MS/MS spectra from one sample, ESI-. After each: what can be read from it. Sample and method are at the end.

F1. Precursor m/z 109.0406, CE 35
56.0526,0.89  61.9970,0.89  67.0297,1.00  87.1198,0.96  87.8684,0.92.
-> Ion formula C5H5N2O-; adduct and structure open. This scan alone may not settle the call. Some main peaks are unassigned, so the spectrum may be mixed. The spectrum may be mixed. RT = 593 s

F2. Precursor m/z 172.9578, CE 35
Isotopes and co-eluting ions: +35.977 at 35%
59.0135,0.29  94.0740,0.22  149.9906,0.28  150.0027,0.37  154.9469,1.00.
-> Mass differences fit H2O to 154.9469. RT = 658 s

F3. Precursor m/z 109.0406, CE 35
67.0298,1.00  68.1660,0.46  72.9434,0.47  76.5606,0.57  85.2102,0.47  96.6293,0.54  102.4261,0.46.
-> Ion formula C5H5N2O-; adduct and structure open. This scan alone may not settle the call. Some main peaks are unassigned, so the spectrum may be mixed. The spectrum may be mixed. RT = 724 s

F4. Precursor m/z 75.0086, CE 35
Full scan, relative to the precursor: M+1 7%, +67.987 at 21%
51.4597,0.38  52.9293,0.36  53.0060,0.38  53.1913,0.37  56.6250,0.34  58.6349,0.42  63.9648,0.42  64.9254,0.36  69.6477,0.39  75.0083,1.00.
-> Reads as inorganic or metal-containing ion. (p = 0.65). RT = 664 s

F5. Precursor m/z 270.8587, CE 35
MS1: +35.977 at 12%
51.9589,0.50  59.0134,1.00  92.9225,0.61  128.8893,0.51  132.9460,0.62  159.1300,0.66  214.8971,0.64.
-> Reads as inorganic or metal-containing ion. (p = 0.65). RT = 559 s

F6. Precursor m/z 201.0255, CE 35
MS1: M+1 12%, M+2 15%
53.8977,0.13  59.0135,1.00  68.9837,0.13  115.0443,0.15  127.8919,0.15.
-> Mass differences fit C5H8O4 to 68.9837. RT = 665 s

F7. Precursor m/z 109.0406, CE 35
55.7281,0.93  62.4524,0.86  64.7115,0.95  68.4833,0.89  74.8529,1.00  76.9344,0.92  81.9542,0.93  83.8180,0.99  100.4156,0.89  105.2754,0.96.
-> Ion formula probably C5H5N2O-. This scan alone may not settle the call. Some main peaks are unassigned, so the spectrum may be mixed. The spectrum may be mixed. RT = 686 s

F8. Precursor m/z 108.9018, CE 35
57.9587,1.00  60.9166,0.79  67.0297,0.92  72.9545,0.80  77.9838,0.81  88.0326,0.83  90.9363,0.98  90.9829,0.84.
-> Reads as inorganic or metal-containing ion. (p = 0.65). RT = 651 s

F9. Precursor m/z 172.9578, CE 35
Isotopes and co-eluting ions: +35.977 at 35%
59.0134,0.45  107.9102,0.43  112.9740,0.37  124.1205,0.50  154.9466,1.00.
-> Reads as inorganic or metal-containing ion. (p = 0.65). RT = 765 s

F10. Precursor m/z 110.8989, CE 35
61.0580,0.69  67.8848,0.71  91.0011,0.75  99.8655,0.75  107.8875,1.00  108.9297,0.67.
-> Reads as inorganic or metal-containing ion. (p = 0.65) The spectrum may be mixed. RT = 729 s

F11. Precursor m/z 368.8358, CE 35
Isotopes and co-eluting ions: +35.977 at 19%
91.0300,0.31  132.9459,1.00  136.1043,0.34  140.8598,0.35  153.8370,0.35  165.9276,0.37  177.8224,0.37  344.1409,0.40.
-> Reads as inorganic or metal-containing ion. (p = 0.65). RT = 547 s

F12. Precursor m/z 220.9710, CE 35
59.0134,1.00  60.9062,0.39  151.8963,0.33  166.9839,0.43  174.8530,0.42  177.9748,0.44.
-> Reads as inorganic or metal-containing ion. (p = 0.65). RT = 648 s

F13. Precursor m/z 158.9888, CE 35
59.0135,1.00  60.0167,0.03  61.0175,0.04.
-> Tentative formulas, best first: C3H8ClO3S- (47% of fragment height). RT = 604 s

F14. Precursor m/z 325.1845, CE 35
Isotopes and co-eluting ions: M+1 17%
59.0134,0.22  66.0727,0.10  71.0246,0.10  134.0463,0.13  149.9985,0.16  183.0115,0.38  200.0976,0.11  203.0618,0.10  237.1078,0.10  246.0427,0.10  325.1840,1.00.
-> Ion formula probably C18H29O3S-. The call may need more than this one scan. RT = 607 s

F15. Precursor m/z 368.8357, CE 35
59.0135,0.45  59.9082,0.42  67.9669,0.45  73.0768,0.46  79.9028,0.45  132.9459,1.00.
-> Reads as inorganic or metal-containing ion. (p = 0.65). RT = 786 s

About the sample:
Species: Vibrio cholerae
MS platform: Thermo Fusion Orbitrap
Sample metadata: genotype: wild type; material: bacterial cells; strain: N16961 background; method: hilic neg; sample source: Bacterial origin
Title: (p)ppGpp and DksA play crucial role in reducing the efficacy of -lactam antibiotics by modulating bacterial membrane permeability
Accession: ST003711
